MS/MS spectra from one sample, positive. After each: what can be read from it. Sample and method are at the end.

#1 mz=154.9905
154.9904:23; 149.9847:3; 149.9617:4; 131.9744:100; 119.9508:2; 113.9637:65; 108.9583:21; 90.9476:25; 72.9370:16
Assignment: Reads as inorganic or metal-containing ion. Confidence 0.80. tR 1500 s.

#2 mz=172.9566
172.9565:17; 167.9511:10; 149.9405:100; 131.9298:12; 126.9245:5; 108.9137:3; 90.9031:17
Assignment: Reads as inorganic or metal-containing ion. Confidence 0.80. tR 1501 s.

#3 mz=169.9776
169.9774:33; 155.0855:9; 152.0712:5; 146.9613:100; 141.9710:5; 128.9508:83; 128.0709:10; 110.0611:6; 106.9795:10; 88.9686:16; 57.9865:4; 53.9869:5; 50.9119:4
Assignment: Reads as inorganic or metal-containing ion. Confidence 0.80. tR 1502 s.

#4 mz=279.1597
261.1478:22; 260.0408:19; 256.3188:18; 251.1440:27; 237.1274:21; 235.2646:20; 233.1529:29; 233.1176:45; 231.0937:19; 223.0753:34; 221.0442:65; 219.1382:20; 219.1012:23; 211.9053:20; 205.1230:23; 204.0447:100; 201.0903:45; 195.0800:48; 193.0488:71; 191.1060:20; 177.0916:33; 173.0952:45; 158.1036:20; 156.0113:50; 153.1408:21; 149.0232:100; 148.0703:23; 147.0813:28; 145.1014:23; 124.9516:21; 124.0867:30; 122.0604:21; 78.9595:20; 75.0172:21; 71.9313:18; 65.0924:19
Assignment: Composition C16H23O4+; not identified further. tR 1508 s.

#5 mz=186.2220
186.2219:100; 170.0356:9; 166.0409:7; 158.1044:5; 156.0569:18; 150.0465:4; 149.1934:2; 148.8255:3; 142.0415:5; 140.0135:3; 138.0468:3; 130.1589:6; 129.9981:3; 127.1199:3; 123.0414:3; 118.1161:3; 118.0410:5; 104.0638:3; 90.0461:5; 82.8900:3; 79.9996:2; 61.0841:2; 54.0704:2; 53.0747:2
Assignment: Composition C12H28N+; not identified further. A better scan would help confirm this. tR 1516 s.

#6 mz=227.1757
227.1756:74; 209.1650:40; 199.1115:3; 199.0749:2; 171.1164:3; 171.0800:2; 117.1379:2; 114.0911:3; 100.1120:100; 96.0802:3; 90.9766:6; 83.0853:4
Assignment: C12H23N2O2+; most likely C12H22N2O2 as [M+H]+. No structure assigned. Confidence 0.84. tR 1518 s.
Chance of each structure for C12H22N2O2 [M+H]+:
  1,8-diazacyclotetradecane-2,7-dione, O=C1CCCCC(=O)NCCCCCCN1, p=38%
  something else, p=62%
Peak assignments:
  83.0853 = C6H11+
  100.1120 = C6H14N+
  209.1650 = C12H21N2O+ loss of H2O
  227.1756 = C12H23N2O2+ (precursor)

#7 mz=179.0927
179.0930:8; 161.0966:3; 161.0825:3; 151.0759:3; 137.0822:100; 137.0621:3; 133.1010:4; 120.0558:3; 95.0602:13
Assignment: C8H11N4O+; most likely C8H10N4O as [M+H]+. No structure assigned. Confidence 0.90. tR 1533 s.
Peak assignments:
  95.0602 = C5H7N2+ loss of C3H4N2O
  137.0822 = C6H9N4+ loss of C2H2O
  179.0930 = C8H11N4O+ (precursor)

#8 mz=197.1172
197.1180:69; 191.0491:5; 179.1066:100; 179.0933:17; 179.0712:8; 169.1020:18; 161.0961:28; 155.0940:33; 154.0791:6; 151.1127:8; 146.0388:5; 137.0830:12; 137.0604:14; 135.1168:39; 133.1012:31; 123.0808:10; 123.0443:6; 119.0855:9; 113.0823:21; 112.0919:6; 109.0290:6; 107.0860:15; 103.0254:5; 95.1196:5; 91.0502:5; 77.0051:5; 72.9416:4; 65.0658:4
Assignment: [M+H]+ of C11H16O3; best candidate, uncertain: Loliolide, CC1(C)CC(O)CC2(C)OC(=O)C=C12. Confidence 0.58. tR 1539 s.
Chance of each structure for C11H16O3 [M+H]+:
  Loliolide, CC1(C)CC(O)CC2(C)OC(=O)C=C12, p=58%
  something else, p=42%
Peak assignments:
  107.0860 = C8H11+ loss of C3H6O3
  109.0290 = C6H5O2+ loss of C5H12O
  119.0855 = C9H11+ loss of C2H6O3
  123.0443 = C7H7O2+ loss of C4H10O
  123.0808 = C8H11O+ loss of C3H6O2
  133.1012 = C10H13+ loss of CH2O2 + H2O
  135.1168 = C10H15+ loss of CH2O3
  137.0604 = C8H9O2+ loss of C3H8O
  151.1127 = C10H15O+ loss of CH2O2
  161.0961 = C11H13O+ loss of 2 H2O
  179.1066 = C11H15O2+ loss of H2O
  197.1180 = C11H17O3+ (precursor)

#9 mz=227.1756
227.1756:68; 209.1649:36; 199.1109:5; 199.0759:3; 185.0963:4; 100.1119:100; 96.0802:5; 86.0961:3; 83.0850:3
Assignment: C12H23N2O2+; most likely C12H22N2O2 as [M+H]+. No structure assigned. A better scan would help confirm this. Confidence 0.78. tR 1545 s.
Peak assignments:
  96.0802 = C6H10N+
  100.1119 = C6H14N+
  209.1649 = C12H21N2O+ loss of H2O
  227.1756 = C12H23N2O2+ (precursor)

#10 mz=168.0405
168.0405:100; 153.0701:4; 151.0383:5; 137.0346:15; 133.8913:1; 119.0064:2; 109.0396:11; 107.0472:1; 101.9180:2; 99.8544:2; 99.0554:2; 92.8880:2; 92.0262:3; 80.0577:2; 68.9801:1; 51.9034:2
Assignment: Small ions: 109.0396 C5H5N2O+. tR 1549 s.

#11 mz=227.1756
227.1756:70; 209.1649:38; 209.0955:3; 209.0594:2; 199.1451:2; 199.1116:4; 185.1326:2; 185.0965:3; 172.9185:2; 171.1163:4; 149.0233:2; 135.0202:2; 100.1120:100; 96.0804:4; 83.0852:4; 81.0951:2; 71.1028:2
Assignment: C12H23N2O2+; most likely C12H22N2O2 as [M+H]+. No structure assigned. A better scan would help confirm this. Confidence 0.78. tR 1576 s.
Peak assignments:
  83.0852 = C6H11+
  100.1120 = C6H14N+
  209.1649 = C12H21N2O+ loss of H2O
  227.1756 = C12H23N2O2+ (precursor)

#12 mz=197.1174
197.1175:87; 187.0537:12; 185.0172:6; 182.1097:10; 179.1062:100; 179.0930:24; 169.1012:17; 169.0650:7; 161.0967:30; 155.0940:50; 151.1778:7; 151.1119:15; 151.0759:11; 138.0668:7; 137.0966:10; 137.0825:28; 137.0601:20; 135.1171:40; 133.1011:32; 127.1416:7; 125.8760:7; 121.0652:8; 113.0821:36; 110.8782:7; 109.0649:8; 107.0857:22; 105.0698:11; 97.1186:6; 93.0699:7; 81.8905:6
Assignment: [M+H]+ of C11H16O3; best candidate, uncertain: Loliolide, CC1(C)CC(O)CC2(C)OC(=O)C=C12. Confidence 0.59. tR 1588 s.
Chance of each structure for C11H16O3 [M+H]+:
  Loliolide, CC1(C)CC(O)CC2(C)OC(=O)C=C12, p=59%
  something else, p=41%
Peak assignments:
  93.0699 = C7H9+
  105.0698 = C8H9+ loss of C3H8O3
  107.0857 = C8H11+ loss of C3H6O3
  109.0649 = C7H9O+ loss of C4H8O2
  121.0652 = C8H9O+ loss of C3H8O2
  133.1011 = C10H13+ loss of CH2O2 + H2O
  135.1171 = C10H15+ loss of CH2O3
  137.0601 = C8H9O2+ loss of C3H8O
  137.0966 = C9H13O+ loss of C2H4O2
  151.0759 = C9H11O2+ loss of C2H6O
  151.1119 = C10H15O+ loss of CH2O2
  161.0967 = C11H13O+ loss of 2 H2O
  179.1062 = C11H15O2+ loss of H2O
  197.1175 = C11H17O3+ (precursor)

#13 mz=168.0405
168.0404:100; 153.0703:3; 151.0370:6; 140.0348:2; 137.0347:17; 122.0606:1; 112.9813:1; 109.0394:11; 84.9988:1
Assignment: Small ions: 140.0348 C6H6NO3+, 109.0394 C5H5N2O+. tR 1594 s.

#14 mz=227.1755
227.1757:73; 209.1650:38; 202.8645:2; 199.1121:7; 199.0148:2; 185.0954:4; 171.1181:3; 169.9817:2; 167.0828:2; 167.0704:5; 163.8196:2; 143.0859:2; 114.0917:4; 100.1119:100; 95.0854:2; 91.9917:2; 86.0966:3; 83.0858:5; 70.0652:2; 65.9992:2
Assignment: C12H23N2O2+; most likely C12H22N2O2 as [M+H]+. No structure assigned. Confidence 0.81. tR 1603 s.
Chance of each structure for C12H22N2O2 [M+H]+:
  1,8-diazacyclotetradecane-2,7-dione, O=C1CCCCC(=O)NCCCCCCN1, p=37%
  something else, p=63%
Peak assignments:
  83.0858 = C6H11+
  100.1119 = C6H14N+
  114.0917 = C6H12NO+
  209.1650 = C12H21N2O+ loss of H2O
  227.1757 = C12H23N2O2+ (precursor)

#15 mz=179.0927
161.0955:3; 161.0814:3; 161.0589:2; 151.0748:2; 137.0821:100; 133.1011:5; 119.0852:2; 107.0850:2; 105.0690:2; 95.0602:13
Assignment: C8H11N4O+; most likely C8H10N4O as [M+H]+. No structure assigned. Confidence 0.90. tR 1612 s.
Peak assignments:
  95.0602 = C5H7N2+ loss of C3H4N2O
  137.0821 = C6H9N4+ loss of C2H2O

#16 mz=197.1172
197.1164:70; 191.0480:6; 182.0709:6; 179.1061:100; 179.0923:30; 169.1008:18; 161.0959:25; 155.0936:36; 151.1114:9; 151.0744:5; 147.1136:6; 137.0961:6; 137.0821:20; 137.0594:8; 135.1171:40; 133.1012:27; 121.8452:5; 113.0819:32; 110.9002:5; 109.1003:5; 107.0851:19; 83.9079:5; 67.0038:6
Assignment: Likely Loliolide, CC1(C)CC(O)CC2(C)OC(=O)C=C12 (C11H16O3, [M+H]+). Confidence 0.78. tR 1616 s.
Chance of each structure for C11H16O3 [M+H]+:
  Loliolide, CC1(C)CC(O)CC2(C)OC(=O)C=C12, p=78%
  something else, p=22%
Peak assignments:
  107.0851 = C8H11+ loss of C3H6O3
  109.1003 = C8H13+ loss of C3H4O3
  133.1012 = C10H13+ loss of CH2O2 + H2O
  135.1171 = C10H15+ loss of CH2O3
  137.0594 = C8H9O2+ loss of C3H8O
  137.0961 = C9H13O+ loss of C2H4O2
  151.0744 = C9H11O2+ loss of C2H6O
  151.1114 = C10H15O+ loss of CH2O2
  161.0959 = C11H13O+ loss of 2 H2O
  179.1061 = C11H15O2+ loss of H2O
  197.1164 = C11H17O3+ (precursor)

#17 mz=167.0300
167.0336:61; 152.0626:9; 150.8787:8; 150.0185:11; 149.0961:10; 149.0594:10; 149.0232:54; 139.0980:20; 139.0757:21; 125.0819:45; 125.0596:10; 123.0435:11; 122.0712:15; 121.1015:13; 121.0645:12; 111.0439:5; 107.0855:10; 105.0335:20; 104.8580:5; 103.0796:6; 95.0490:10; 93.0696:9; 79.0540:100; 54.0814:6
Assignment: Small ions: 111.0439 C6H7O2+, 95.0490 C6H7O+. tR 1618 s.

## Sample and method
Source given for the study: environmental samples
MS platform: Q Exactive
Preparation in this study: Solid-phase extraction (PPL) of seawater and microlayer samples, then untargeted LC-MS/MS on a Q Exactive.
Setting: seaspray mesocosm
Extract: solid-phase extraction (PPL)
Material: total organic matter
Dataset: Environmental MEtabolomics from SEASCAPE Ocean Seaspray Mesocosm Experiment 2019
